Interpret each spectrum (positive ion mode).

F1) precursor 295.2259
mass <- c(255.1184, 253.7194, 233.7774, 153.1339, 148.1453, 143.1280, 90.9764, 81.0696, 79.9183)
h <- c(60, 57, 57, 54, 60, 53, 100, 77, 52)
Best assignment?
Best ion formula, uncertain: C18H31O3+. A better scan would help confirm this. Some main peaks are unassigned, so the spectrum may be mixed. Elutes at 8.7 min. Energy setting: 35.

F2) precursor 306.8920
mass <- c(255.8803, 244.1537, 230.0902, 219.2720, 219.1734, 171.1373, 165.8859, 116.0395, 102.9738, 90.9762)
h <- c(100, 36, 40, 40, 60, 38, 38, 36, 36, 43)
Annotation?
Reads as inorganic or metal-containing ion. A better scan would help confirm this. Elutes at 8.8 min. Energy setting: 35.

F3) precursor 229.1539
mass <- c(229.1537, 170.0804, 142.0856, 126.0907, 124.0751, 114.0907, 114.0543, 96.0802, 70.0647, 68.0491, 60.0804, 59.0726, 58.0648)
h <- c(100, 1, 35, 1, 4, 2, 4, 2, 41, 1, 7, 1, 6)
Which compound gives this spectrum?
Likely Tmap, CC(C(=O)N1CCCC1C(=O)[O-])[N+](C)(C)C (C11H21N2O3, [M]+). Likely class: Carboxylic acids and derivatives. Elutes at 8.8 min. Energy setting: 35.
Candidates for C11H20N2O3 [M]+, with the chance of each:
Tmap, CC(C(=O)N1CCCC1C(=O)[O-])[N+](C)(C)C, p=0.70
none of these, p=0.30
Fragment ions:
229.1537 = C11H21N2O3+ precursor
142.0856 = C7H12NO2+ (C4H9NO lost)
124.0751 = C7H10NO+ (C4H11NO2 lost)
114.0907 = C6H12NO+ (C5H9NO2 lost)
114.0543 = C5H8NO2+ (C6H13NO lost)
96.0802 = C6H10N+ (C5H11NO3 lost)
70.0647 = C4H8N+ pyrrolinium (proline/pyrrolidine immonium)
60.0804 = C3H10N+ protonated trimethylamine
58.0648 = C3H8N+ (C8H13NO3 lost)

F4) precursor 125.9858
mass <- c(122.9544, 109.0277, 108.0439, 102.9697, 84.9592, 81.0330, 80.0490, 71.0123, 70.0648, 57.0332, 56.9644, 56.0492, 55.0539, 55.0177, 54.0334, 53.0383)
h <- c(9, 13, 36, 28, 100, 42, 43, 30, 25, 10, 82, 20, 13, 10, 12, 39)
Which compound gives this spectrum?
Formula: undetermined. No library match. The spectrum may be mixed. Elutes at 8.8 min. Energy setting: 35.

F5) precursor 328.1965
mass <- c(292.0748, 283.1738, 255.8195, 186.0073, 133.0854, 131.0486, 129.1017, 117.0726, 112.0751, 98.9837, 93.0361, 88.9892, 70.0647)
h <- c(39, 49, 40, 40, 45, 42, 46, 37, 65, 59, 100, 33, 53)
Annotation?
Best ion formula, uncertain: C14H26N5O4+. A better scan would help confirm this. Some main peaks are unassigned, so the spectrum may be mixed. The spectrum may be mixed. Elutes at 8.8 min. Energy setting: 35.

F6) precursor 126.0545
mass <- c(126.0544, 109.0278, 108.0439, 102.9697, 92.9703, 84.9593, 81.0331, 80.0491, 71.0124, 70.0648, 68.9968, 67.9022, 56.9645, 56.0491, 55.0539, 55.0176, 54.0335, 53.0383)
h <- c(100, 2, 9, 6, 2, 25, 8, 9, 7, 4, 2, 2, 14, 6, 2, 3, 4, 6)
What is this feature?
Composition C6H8NO2+; not identified further. May be an in-source fragment. Elutes at 8.8 min. Energy setting: 35.
Fragment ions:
126.0544 = C6H8NO2+ precursor
109.0278 = C6H5O2+ (NH3 lost)
108.0439 = C6H6NO+ (H2O lost)
81.0331 = C5H5O+ (CH3NO lost)
80.0491 = C5H6N+ (CH2O2 lost)
71.0124 = C3H3O2+ (C3H5N lost)
70.0648 = C4H8N+ (C2O2 lost)
68.9968 = C3HO2+ (C3H7N lost)
56.0491 = C3H6N+ (C3H2O2 lost)
55.0539 = C4H7+ (C2HNO2 lost)
55.0176 = C3H3O+ (C3H5NO lost)
54.0335 = C3H4N+ (C3H4O2 lost)
53.0383 = C4H5+ (C2H3NO2 lost)

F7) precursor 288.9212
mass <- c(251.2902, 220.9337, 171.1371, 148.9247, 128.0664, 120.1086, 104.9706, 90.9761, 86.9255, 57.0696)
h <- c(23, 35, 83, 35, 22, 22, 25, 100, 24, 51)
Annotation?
Formula: undetermined. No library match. Elutes at 8.8 min. Energy setting: 35.

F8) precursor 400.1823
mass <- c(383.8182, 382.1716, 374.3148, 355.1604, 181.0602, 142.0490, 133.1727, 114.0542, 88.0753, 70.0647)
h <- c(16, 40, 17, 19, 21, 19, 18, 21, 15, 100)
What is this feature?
Mass differences fit H2O to 382.1716, CH3NO to 355.1604. Formula: undetermined. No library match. Elutes at 8.8 min. Energy setting: 35.

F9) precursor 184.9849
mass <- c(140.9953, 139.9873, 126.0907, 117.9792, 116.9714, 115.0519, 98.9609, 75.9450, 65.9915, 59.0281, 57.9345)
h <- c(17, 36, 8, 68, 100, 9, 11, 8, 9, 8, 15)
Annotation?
Reads as inorganic or metal-containing ion. Elutes at 8.8 min. Energy setting: 35.

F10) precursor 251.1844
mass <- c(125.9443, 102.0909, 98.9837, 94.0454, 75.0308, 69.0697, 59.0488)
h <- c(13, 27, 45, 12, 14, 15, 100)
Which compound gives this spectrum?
Best ion formula, uncertain: C12H27O5+. Elutes at 8.8 min. Energy setting: 35.
Candidates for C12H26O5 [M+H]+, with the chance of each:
Tetrapropylene glycol, CC(O)COC(C)COC(C)COC(C)CO, p=0.15
none of these, p=0.85
Fragment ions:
69.0697 = C5H9+ (C7H18O5 lost)
59.0488 = C3H7O+ (C9H20O4 lost)

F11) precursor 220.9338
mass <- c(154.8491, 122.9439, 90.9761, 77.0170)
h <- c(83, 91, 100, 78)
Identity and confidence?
Reads as inorganic or metal-containing ion. Elutes at 8.8 min. Energy setting: 35.

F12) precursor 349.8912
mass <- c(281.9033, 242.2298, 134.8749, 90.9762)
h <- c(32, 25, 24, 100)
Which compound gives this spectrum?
Reads as inorganic or metal-containing ion. Elutes at 8.8 min. Energy setting: 35.

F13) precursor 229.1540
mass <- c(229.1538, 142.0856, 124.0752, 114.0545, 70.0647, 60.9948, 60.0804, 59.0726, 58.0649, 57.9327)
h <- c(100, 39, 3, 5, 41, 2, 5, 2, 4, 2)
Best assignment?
Tentatively Tmap, CC(C(=O)N1CCCC1C(=O)[O-])[N+](C)(C)C (C11H21N2O3, [M]+). Likely class: Carboxylic acids and derivatives. Elutes at 8.8 min. Energy setting: 35.
Candidates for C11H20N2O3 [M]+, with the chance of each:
Tmap, CC(C(=O)N1CCCC1C(=O)[O-])[N+](C)(C)C, p=0.70
none of these, p=0.30
Fragment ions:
229.1538 = C11H21N2O3+ precursor
142.0856 = C7H12NO2+ (C4H9NO lost)
124.0752 = C7H10NO+ (C4H11NO2 lost)
114.0545 = C5H8NO2+ (C6H13NO lost)
70.0647 = C4H8N+ (C7H13NO3 lost)
60.0804 = C3H10N+ (C8H11NO3 lost)
58.0649 = C3H8N+ (C8H13NO3 lost)

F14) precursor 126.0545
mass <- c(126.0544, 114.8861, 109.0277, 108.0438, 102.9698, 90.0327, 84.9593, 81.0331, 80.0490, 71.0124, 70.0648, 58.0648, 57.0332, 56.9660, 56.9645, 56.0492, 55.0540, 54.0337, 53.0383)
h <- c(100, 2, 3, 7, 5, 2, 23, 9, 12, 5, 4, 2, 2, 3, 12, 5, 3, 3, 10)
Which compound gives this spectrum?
Composition C6H8NO2+; not identified further. May be an in-source fragment. Elutes at 8.8 min. Energy setting: 35.
Fragment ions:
126.0544 = C6H8NO2+ precursor
109.0277 = C6H5O2+ (NH3 lost)
108.0438 = C6H6NO+ (H2O lost)
90.0327 = C6H4N+ (2 H2O lost)
81.0331 = C5H5O+ (CH3NO lost)
80.0490 = C5H6N+ (CH2O2 lost)
71.0124 = C3H3O2+ (C3H5N lost)
70.0648 = C4H8N+ (C2O2 lost)
57.0332 = C3H5O+ (C3H3NO lost)
56.0492 = C3H6N+ (C3H2O2 lost)
55.0540 = C4H7+ (C2HNO2 lost)
54.0337 = C3H4N+ (C3H4O2 lost)
53.0383 = C4H5+ (C2H3NO2 lost)

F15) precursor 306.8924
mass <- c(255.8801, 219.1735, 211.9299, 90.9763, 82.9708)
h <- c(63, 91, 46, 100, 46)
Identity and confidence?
Reads as inorganic or metal-containing ion. Elutes at 8.8 min. Energy setting: 35.

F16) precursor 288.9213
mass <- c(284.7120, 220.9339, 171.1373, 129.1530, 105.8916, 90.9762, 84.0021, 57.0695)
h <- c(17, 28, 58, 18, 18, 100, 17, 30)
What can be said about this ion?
Formula: undetermined. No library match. Elutes at 8.8 min. Energy setting: 35.

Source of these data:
Organism: Homo sapiens
Acquired on: Obitrap ID-X Tribrid
Study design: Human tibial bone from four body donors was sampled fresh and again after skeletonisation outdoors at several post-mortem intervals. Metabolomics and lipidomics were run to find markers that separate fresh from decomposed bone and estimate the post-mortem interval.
Time: 2-10 days (fresh, pre-placement)
Method: HILIC, positive ESI, metabolomics
Decomposition stage: Fresh
Clinical group: deceased body donor
Material: tibial bone
Study: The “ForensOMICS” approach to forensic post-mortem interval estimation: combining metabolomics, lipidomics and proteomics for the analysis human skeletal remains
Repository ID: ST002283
